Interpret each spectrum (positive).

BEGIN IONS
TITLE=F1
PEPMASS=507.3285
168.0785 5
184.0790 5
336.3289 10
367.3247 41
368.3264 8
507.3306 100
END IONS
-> Ion formula probably C27H48NaO7+. This ion alone may not settle the call. Retention 462 s.

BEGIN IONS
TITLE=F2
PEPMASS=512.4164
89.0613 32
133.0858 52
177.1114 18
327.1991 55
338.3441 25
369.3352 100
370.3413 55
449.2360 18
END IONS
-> Tentatively Dodecylheptaglycol, CCCCCCCCCCCCOCCOCCOCCOCCOCCOCCOCCO or a related isomer (C26H54O8, [M+NH4]+). Retention 467 s.

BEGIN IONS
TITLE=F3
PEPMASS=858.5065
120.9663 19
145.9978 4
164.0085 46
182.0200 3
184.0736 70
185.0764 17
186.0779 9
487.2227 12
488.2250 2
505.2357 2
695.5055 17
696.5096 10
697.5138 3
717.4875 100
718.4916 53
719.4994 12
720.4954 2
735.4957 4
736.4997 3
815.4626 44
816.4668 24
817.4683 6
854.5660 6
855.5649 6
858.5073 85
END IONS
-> Ion formula probably C49H74NNaO8P+. (p = 0.54). Retention 597 s.
Peak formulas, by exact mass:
164.0085 = C2H8NNaO4P+
815.4626 = C47H69NaO8P+ (loss of C2H5N)
816.4668 = C47H70NaO8P+•
858.5073 = precursor

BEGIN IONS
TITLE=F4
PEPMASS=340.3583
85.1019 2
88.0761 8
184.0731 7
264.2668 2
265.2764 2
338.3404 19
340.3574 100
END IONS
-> Fragments with one fitting formula: 88.0761 C4H10NO+, 85.1019 C6H13+. Formula: undetermined. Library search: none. Retention 602 s.

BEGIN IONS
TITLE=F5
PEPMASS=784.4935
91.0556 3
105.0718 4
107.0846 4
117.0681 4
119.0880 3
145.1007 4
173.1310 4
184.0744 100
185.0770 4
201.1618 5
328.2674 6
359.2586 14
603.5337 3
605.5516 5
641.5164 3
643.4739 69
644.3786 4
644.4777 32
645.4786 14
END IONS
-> Ion formula probably C45H71NO8P+. (p = 0.85). Retention 574 s.
Peak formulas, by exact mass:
145.1007 = C11H13+
359.2586 = C23H35O3+
643.4739 = C43H63O4+

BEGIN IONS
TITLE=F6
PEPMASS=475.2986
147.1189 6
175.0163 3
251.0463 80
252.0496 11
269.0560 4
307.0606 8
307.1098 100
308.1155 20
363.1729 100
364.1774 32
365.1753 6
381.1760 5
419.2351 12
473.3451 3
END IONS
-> C28H44O4P+; most likely C28H43O4P as [M+H]+. No structure assigned. (p = 0.90). Retention 500 s.
Peak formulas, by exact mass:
251.0463 = C12H12O4P+
307.1098 = C16H20O4P+
363.1729 = C20H28O4P+
419.2351 = C24H36O4P+ (loss of C4H8)
Structure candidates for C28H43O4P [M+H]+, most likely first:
bis(2,4-ditert-butylphenyl) hydrogen phosphate, CC(C)(C)c1ccc(OP(=O)(O)Oc2ccc(C(C)(C)C)cc2C(C)(C)C)c(C(C)(C)C)c1, p=30%
bis(2,6-ditert-butylphenyl) hydrogen phosphate, CC(C)(C)c1cccc(C(C)(C)C)c1OP(=O)(O)Oc1c(C(C)(C)C)cccc1C(C)(C)C, p=7%
CC(C)(C)CC(C)(C)c1ccc(OP(=O)(O)Oc2ccc(C(C)(C)CC(C)(C)C)cc2)cc1, p=4%
bis(3,5-ditert-butylphenyl) hydrogen phosphate, CC(C)(C)c1cc(OP(=O)(O)Oc2cc(C(C)(C)C)cc(C(C)(C)C)c2)cc(C(C)(C)C)c1, p=3%
not listed, p=56%

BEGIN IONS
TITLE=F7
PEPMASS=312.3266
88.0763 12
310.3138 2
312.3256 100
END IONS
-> C20H42NO+; most likely C20H41NO as [M+H]+. No structure assigned. (p = 0.88). Retention 565 s.
Peak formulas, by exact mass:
88.0763 = C4H10NO+
312.3256 = precursor
Structure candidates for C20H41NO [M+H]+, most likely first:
4-hexadecylmorpholine, CCCCCCCCCCCCCCCCN1CCOCC1, p=20%
not listed, p=80%

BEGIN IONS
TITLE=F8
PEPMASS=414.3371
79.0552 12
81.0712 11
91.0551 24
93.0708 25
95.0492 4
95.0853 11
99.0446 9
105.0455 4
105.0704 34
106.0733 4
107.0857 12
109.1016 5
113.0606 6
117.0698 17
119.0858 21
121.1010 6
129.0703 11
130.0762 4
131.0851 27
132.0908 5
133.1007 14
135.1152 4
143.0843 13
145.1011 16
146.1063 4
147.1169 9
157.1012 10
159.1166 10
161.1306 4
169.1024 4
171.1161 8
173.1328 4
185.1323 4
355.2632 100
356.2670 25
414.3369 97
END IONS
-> Likely the lipid FA 22:6 ester of choline (C27H44NO2, [M]+). (p = 0.73). Retention 443 s.
Peak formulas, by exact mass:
79.0552 = C6H7+
91.0551 = C7H7+
93.0708 = C7H9+
95.0492 = C6H7O+
95.0853 = C7H11+
99.0446 = C5H7O2+
105.0704 = C8H9+
107.0857 = C8H11+
109.1016 = C8H13+
113.0606 = C6H9O2+
117.0698 = C9H9+
119.0858 = C9H11+
121.1010 = C9H13+
129.0703 = C10H9+
131.0851 = C10H11+
133.1007 = C10H13+
145.1011 = C11H13+
147.1169 = C11H15+
157.1012 = C12H13+
159.1166 = C12H15+
171.1161 = C13H15+
185.1323 = C14H17+
355.2632 = C24H35O2+ (loss of C3H9N)
414.3369 = precursor

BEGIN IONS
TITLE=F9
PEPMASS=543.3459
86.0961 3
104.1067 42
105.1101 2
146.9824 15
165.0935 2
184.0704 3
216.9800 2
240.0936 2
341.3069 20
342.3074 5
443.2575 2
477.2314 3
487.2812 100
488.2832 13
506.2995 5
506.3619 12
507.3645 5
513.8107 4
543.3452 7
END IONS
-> Mass differences fit C4H8 to 487.2812. Fragments with one fitting formula: 104.1067 C5H14NO+. Formula: undetermined. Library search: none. Retention 460 s.

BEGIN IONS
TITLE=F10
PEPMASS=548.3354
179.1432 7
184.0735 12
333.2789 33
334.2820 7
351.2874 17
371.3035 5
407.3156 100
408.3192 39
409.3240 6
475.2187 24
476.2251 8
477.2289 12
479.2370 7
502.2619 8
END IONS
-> Composition C27H51NO8P+; not identified further. Likely class: Glycerophospholipids. A better scan would help confirm this. (p = 0.96). Retention 439 s.
Peak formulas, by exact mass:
179.1432 = C12H19O+
333.2789 = C22H37O2+
407.3156 = C25H43O4+

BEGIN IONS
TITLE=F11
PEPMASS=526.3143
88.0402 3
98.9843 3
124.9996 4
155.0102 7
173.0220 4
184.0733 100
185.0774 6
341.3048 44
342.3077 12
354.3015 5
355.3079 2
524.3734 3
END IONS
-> Tentatively the lipid LPS 18:0 (C24H48NO9P, [M+H]+). (p = 0.58). Retention 451 s.
Peak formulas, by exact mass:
155.0102 = C3H8O5P+
341.3048 = C21H41O3+
354.3015 = C21H40NO3+

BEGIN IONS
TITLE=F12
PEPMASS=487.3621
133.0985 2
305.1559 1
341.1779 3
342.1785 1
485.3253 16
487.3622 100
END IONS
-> Composition C25H52NaO7+; not identified further. This ion alone may not settle the call. Retention 491 s.

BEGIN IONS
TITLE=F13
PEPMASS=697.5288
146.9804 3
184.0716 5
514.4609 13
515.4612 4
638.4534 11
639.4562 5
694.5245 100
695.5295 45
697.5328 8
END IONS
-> Composition C37H75N2NaO6P+; not identified further. Much of the strong signal is not assigned to this ion. Retention 593 s.

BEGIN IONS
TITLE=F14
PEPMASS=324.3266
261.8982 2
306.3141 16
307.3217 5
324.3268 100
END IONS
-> C21H42NO+; most likely C21H41NO as [M+H]+. No structure assigned. (p = 0.76). Retention 576 s.
Peak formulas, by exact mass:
306.3141 = C21H40N+ (loss of H2O)
324.3268 = precursor

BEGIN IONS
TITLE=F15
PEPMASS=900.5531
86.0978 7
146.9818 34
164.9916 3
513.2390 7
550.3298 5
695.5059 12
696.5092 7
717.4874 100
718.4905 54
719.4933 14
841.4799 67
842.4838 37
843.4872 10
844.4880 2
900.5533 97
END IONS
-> Likely the lipid PC 44:12 (C52H80NO8P, [M+Na]+). (p = 0.85). Retention 610 s.
Peak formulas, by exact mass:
146.9818 = C2H5NaO4P+
695.5059 = C47H67O4+
841.4799 = C49H71NaO8P+ (loss of C3H9N)
842.4838 = C49H72NaO8P+•
900.5533 = precursor

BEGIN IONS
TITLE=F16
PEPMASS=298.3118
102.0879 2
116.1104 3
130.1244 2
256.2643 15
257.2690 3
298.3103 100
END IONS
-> C19H40NO+; most likely C19H39NO as [M+H]+. No structure assigned. A better scan would help confirm this. (p = 0.87). Retention 556 s.
Peak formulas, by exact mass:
256.2643 = C16H34NO+ (loss of C3H6)
298.3103 = precursor

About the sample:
Source given for the study: food metagenome
Acquired on: maXis
Extract: ethanol-water (19:1)
Setting: solid material, frozen
Material: Smelt_raw
Method: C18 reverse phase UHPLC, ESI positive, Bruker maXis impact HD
Title: GFOP - Food - Beverage - Data set 1
Keywords: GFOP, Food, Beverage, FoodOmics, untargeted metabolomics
